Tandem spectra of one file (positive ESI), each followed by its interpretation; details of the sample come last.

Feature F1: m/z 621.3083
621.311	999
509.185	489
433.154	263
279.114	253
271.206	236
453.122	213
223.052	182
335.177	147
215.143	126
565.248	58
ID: Ion C33H51O7P2+, likely [M+H]+ of C33H50O7P2; structure open. This scan alone may not settle the call. Elutes at 12.2 min.
Peak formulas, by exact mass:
  215.143 = C15H19O+
  223.052 = C11H12O3P+
  271.206 = C19H27O+
  433.154 = C19H31O7P2+ loss of C14H20
  453.122 = C21H27O7P2+ loss of C12H24
  509.185 = C25H35O7P2+ loss of C8H16
  565.248 = C29H43O7P2+ loss of C4H8
  621.311 = C33H51O7P2+ precursor
Ranked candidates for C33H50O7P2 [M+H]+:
  CC(C)(C)c1ccc(OP2OCC3(CO2)COP(=O)(Oc2ccc(C(C)(C)C)cc2C(C)(C)C)OC3)c(C(C)(C)C)c1, p=0.29
  CC(C)(C)c1ccc(OP2(=O)OCC3(CO2)COP(=O)(c2ccc(C(C)(C)C)cc2C(C)(C)C)OC3)c(C(C)(C)C)c1 (in silico), p=0.03
  none of these, p=0.68

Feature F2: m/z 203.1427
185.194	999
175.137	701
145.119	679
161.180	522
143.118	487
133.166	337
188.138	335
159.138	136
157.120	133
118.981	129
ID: Best ion formula, uncertain: C14H19O+. This scan alone may not settle the call. Some main peaks are unassigned, so the spectrum may be mixed. Elutes at 14.4 min.

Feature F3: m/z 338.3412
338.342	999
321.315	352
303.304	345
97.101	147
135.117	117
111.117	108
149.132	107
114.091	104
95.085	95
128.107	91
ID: Tentatively the lipid FA 22:1 amide (C22H43NO, [M+H]+). Elutes at 13.7 min.
Peak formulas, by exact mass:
  95.085 = C7H11+
  97.101 = C7H13+
  111.117 = C8H15+
  114.091 = C6H12NO+
  128.107 = C7H14NO+
  135.117 = C10H15+
  149.132 = C11H17+ loss of C11H27NO
  303.304 = C22H39+ loss of H2O + NH3
  321.315 = C22H41O+ loss of NH3
  338.342 = C22H44NO+ precursor

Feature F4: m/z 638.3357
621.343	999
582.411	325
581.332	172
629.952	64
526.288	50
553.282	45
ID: Best ion formula, uncertain: C33H54NO7P2+. This ion alone may not settle the call. Some main peaks are unassigned, so the spectrum may be mixed. Elutes at 12.3 min.

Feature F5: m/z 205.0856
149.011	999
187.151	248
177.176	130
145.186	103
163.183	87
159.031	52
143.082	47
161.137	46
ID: Best ion formula, uncertain: C12H13O3+. This scan alone may not settle the call. Some main peaks are unassigned, so the spectrum may be mixed. Elutes at 13.1 min.

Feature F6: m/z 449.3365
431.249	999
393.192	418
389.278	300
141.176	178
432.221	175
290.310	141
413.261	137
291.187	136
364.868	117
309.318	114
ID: Best ion formula, uncertain: C26H45N2O4+. This scan alone may not settle the call. Some main peaks are unassigned, so the spectrum may be mixed. Elutes at 12.0 min.

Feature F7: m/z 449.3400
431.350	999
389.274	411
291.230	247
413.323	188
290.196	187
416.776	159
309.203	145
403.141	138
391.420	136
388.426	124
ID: Best ion formula, uncertain: C26H45N2O4+. This scan alone may not settle the call. Some main peaks are unassigned, so the spectrum may be mixed. Elutes at 13.4 min.

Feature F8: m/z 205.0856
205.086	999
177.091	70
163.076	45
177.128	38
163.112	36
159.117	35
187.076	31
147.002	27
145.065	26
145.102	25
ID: Best ion formula, uncertain: C12H13O3+. Elutes at 12.4 min.
Peak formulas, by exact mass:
  145.065 = C10H9O+ loss of C2H4O2
  163.076 = C10H11O2+ loss of C2H2O
  177.091 = C11H13O2+ loss of CO
  187.076 = C12H11O2+ loss of H2O
  205.086 = C12H13O3+ precursor

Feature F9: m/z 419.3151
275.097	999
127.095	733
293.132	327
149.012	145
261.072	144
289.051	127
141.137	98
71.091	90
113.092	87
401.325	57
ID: Composition C26H43O4+; not identified further. This scan alone may not settle the call. Some main peaks are unassigned, so the spectrum may be mixed. Elutes at 12.9 min.

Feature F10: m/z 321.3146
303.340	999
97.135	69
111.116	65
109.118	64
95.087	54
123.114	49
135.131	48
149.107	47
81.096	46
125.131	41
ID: Composition C22H41O+; not identified further. This scan alone may not settle the call. Some main peaks are unassigned, so the spectrum may be mixed. Elutes at 13.9 min.

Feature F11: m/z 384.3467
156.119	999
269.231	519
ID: Composition C23H46NO3+; not identified further. This scan alone may not settle the call. Some main peaks are unassigned, so the spectrum may be mixed. Elutes at 13.1 min.

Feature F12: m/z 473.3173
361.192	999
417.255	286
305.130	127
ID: Best ion formula, uncertain: C29H46O3P+. Class: Benzene and substituted derivatives. Elutes at 12.6 min.
Peak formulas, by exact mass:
  305.130 = C17H22O3P+ loss of C12H24
  361.192 = C21H30O3P+ loss of C8H16
  417.255 = C25H38O3P+ loss of C4H8
Ranked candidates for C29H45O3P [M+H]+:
  CC(C)(C)c1ccc(OP(C)(=O)Oc2ccc(C(C)(C)C)cc2C(C)(C)C)c(C(C)(C)C)c1, p=0.30
  bis(2,4-ditert-butylphenyl) methyl phosphite, COP(Oc1ccc(C(C)(C)C)cc1C(C)(C)C)Oc1ccc(C(C)(C)C)cc1C(C)(C)C, p=0.11
  Cc1cc(C(C)(C)C)c(OP(O)Oc2ccc(C(C)(C)C)cc2C(C)(C)C)c(C(C)(C)C)c1, p=0.04
  Cc1cc(C(C)(C)C)cc(C(C)(C)C)c1OP(O)Oc1ccc(C(C)(C)C)cc1C(C)(C)C, p=0.03
  none of these, p=0.52

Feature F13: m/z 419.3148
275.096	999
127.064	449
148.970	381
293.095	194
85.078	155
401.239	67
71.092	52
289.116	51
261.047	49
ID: Best ion formula, uncertain: C26H43O4+. This scan alone may not settle the call. Some main peaks are unassigned, so the spectrum may be mixed. Elutes at 14.0 min.

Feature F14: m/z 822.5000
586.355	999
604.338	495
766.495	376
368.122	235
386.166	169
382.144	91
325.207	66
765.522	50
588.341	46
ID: Ion C48H69N3NaO7+, likely [M+Na]+ of C48H69N3O7; structure open. This scan alone may not settle the call. Elutes at 13.7 min.
Ranked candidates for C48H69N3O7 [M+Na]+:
  CC(C)(C)c1cc(Cn2c(=O)n(Cc3cc(C(C)(C)C)c(O)c(C(C)(C)C)c3)c(=O)n(Cc3cc(C(C)(C)C)c(O)c(C(C)(C)CO)c3)c2=O)cc(C(C)(C)C)c1O (in silico), p=0.05
  CC(C)(C)c1cc(Cn2c(=O)n(Cc3cc(C(C)(C)C)c(O)c(C(C)(C)C)c3)c(=O)n(C(O)c3cc(C(C)(C)C)c(O)c(C(C)(C)C)c3)c2=O)cc(C(C)(C)C)c1O (in silico), p=0.03
  CC(C)(C)c1cc(Cn2c(=O)n(Cc3cc(C(C)(C)C)c(O)c(C(C)(C)C)c3)c(=O)n(Cc3cc(C(C)(C)C)c(O)c(C(C)(C)C)c3O)c2=O)cc(C(C)(C)C)c1O (in silico), p=0.03
  none of these, p=0.89

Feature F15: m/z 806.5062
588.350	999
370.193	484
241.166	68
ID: Ion C48H69N3NaO6+, likely [M+Na]+ of C48H69N3O6; structure open. Class: Benzene and substituted derivatives. This scan alone may not settle the call. Elutes at 14.3 min.
Peak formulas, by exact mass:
  241.166 = C14H22N2Na+
  588.350 = C38H47NNaO3+
Ranked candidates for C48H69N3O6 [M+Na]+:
  Irganox 3114, CC(C)(C)c1cc(Cn2c(=O)n(Cc3cc(C(C)(C)C)c(O)c(C(C)(C)C)c3)c(=O)n(Cc3cc(C(C)(C)C)c(O)c(C(C)(C)C)c3)c2=O)cc(C(C)(C)C)c1O, p=0.30
  none of these, p=0.70

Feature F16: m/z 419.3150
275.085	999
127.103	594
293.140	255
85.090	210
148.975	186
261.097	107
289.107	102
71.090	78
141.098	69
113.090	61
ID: Composition C26H43O4+; not identified further. This scan alone may not settle the call. Some main peaks are unassigned, so the spectrum may be mixed. Elutes at 13.3 min.

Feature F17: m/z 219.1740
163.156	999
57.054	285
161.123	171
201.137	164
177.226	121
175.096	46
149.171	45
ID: Best ion formula, uncertain: C15H23O+. This scan alone may not settle the call. Some main peaks are unassigned, so the spectrum may be mixed. Elutes at 12.5 min.

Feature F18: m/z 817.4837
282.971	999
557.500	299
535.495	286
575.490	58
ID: Best ion formula, uncertain: C40H75NaO13P+. This scan alone may not settle the call. Elutes at 13.8 min.

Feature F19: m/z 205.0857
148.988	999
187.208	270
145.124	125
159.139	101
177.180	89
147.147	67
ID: Best ion formula, uncertain: C12H13O3+. This scan alone may not settle the call. Some main peaks are unassigned, so the spectrum may be mixed. Elutes at 12.8 min.

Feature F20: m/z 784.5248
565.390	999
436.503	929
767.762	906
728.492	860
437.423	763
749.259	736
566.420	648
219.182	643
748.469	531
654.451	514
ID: Best ion formula, uncertain: C48H70N3O6+. This ion alone may not settle the call. Elutes at 14.3 min.

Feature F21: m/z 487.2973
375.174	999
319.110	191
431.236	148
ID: Tentatively CC(C)(C)c1cc2c(c(C(C)(C)C)c1)OP(=O)(O)Oc1c(cc(C(C)(C)C)cc1C(C)(C)C)C2 (C29H43O4P, [M+H]+). Class: Organic phosphoric acids and derivatives. Elutes at 13.4 min.
Peak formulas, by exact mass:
  319.110 = C17H20O4P+ loss of C12H24
  375.174 = C21H28O4P+ loss of C8H16
  431.236 = C25H36O4P+ loss of C4H8
Ranked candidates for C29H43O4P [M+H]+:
  CC(C)(C)c1cc2c(c(C(C)(C)C)c1)OP(=O)(O)Oc1c(cc(C(C)(C)C)cc1C(C)(C)C)C2, p=0.54
  CC(C)(C)c1ccc2c(C(C)(C)C)c1Cc1c(C(C)(C)C)ccc(c1C(C)(C)C)OP(=O)(O)O2, p=0.04
  COP1(=O)Oc2c(cc(C(C)(C)C)cc2C(C)(C)C)-c2cc(C(C)(C)C)cc(C(C)(C)C)c2O1, p=0.04
  CC(C)(C)c1cc2c(c(C(C)(C)C)c1)Cc1c(cc(C(C)(C)C)cc1C(C)(C)C)OP(=O)(O)O2, p=0.04
  none of these, p=0.34

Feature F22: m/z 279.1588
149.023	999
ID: Ion C16H23O4+, likely [M+H]+ of C16H22O4; structure open. Class: Benzene and substituted derivatives. Elutes at 13.5 min.
Peak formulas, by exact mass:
  149.023 = C8H5O3+ loss of C8H18O
Ranked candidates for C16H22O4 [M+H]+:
  Dibutyl phthalate, CCCCOC(=O)c1ccccc1C(=O)OCCCC, p=0.30
  Diisobutyl phthalate, CC(C)COC(=O)c1ccccc1C(=O)OCC(C)C, p=0.05
  Octyl hydrogen phthalate, CCCCCCCCOC(=O)c1ccccc1C(=O)O, p=0.05
  none of these, p=0.60

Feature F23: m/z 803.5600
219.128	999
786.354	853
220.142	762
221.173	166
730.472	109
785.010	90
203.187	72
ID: Best ion formula, uncertain: C48H73N4O6+. What was isolated is the M+2 isotope of that ion. Elutes at 14.4 min.

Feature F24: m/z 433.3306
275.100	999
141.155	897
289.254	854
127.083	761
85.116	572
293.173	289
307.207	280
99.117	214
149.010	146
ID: Best ion formula, uncertain: C27H45O4+. This scan alone may not settle the call. Some main peaks are unassigned, so the spectrum may be mixed. Elutes at 14.0 min.

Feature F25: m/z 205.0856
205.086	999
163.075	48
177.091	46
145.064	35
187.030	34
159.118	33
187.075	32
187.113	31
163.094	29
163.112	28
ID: Composition C12H13O3+; not identified further. Elutes at 12.0 min.

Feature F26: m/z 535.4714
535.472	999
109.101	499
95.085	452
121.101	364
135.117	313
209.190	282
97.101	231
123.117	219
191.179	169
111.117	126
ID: Best ion formula, uncertain: C34H63O4+. Elutes at 13.7 min.
Peak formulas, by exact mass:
  95.085 = C7H11+
  97.101 = C7H13+
  109.101 = C8H13+
  111.117 = C8H15+
  121.101 = C9H13+
  123.117 = C9H15+
  135.117 = C10H15+
  191.179 = C14H23+
  209.190 = C14H25O+
  535.472 = C34H63O4+ precursor

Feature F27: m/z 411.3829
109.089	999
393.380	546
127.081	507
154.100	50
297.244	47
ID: Best ion formula, uncertain: C26H51O3+. This scan alone may not settle the call. Some main peaks are unassigned, so the spectrum may be mixed. Elutes at 13.6 min.

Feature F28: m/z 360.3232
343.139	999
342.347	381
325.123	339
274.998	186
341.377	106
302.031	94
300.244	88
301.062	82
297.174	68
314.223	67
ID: Best ion formula, uncertain: C22H43NNaO+. This ion alone may not settle the call. Elutes at 13.9 min.

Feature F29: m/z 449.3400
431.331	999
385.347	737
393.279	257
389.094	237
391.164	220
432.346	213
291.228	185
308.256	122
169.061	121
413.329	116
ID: Best ion formula, uncertain: C26H45N2O4+. This scan alone may not settle the call. Elutes at 12.8 min.

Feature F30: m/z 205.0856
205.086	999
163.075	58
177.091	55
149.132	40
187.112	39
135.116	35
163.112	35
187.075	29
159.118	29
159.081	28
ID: Best ion formula, uncertain: C12H13O3+. Elutes at 13.8 min.

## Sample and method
Sample origin: Homo sapiens
MS platform: LTQ Velos ETD
Clinical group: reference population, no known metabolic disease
Material: cerebrospinal fluid
Method: LC-MS/MS lipidomics, positive mode
Dataset: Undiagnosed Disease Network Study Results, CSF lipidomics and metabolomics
